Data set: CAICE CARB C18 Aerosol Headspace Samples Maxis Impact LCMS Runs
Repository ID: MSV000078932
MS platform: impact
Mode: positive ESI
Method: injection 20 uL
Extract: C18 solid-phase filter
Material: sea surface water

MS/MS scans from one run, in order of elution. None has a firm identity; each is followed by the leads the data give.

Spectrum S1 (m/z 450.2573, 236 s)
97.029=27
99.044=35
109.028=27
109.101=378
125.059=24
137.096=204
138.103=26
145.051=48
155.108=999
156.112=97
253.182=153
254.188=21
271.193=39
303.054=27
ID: Formula candidates: C23H36N3O6+ (score 0.12, explains 94%).

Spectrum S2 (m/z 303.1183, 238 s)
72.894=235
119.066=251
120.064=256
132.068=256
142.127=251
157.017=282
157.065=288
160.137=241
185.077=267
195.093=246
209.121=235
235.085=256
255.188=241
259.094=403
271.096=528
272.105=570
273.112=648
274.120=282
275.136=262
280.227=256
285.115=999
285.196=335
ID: Mass differences fit CH4O to 271.096. Fragments with one fitting formula: 120.064 C4H10NO3+.

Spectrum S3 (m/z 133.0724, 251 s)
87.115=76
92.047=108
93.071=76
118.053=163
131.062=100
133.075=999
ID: Tentative composition C8H9N2+.

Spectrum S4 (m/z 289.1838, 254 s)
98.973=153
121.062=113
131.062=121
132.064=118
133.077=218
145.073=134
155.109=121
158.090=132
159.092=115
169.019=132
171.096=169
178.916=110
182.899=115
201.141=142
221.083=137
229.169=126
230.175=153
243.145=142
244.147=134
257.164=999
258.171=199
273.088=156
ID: Mass differences fit C2H6O to 243.145. Fragments with one fitting formula: 132.064 C5H10NO3+.

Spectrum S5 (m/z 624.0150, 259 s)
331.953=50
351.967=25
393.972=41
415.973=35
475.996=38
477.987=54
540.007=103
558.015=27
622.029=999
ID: Likely inorganic or metal-containing ion. A better scan would help confirm this.

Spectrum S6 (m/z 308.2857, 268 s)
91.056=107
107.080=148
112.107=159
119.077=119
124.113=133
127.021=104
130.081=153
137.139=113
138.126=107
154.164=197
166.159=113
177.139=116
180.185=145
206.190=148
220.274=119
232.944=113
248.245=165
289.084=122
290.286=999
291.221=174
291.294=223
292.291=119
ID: Fragments with one fitting formula: 107.080 C3H11N2O2+.

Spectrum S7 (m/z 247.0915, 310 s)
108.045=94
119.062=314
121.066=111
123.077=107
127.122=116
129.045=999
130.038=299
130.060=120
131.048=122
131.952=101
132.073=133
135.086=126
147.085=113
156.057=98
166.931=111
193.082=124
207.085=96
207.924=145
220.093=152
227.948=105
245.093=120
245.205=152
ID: Formula candidates: C9H15N2O6+ (score 0.17, explains 48%).

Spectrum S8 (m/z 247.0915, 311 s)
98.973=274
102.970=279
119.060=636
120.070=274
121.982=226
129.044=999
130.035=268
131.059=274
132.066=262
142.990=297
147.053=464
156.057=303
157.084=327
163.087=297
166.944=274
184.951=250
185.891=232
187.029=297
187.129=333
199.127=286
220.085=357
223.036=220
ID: Formula candidates: C9H15N2O6+ (score 0.10, explains 44%).

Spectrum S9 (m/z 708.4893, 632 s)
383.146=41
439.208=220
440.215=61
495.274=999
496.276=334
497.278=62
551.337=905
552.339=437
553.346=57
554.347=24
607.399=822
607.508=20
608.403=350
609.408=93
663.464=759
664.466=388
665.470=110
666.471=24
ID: Formula candidates: C36H70NO12+ (score 0.12, explains 98%).

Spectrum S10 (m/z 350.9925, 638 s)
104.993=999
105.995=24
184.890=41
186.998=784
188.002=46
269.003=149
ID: Formula candidates: C10H11N2O8S2+ (score 0.12, explains 87%).

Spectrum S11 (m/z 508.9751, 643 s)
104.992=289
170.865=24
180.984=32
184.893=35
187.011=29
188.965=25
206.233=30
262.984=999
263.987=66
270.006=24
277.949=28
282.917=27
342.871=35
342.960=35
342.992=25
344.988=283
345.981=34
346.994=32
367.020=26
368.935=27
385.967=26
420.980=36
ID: Likely inorganic or metal-containing ion.

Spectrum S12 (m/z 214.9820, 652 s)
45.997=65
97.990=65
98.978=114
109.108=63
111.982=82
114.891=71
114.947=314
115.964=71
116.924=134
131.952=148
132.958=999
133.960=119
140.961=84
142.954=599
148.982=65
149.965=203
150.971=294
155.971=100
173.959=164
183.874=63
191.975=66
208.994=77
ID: Likely inorganic or metal-containing ion.

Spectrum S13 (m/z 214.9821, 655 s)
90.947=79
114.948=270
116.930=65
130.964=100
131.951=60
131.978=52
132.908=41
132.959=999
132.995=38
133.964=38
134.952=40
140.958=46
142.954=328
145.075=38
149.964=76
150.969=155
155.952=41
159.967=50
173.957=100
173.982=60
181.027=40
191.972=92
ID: Likely inorganic or metal-containing ion.

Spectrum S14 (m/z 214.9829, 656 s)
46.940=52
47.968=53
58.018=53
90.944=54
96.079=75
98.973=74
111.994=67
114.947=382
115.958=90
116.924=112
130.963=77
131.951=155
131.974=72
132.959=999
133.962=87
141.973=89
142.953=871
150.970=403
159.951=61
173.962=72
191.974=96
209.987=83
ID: Likely inorganic or metal-containing ion.
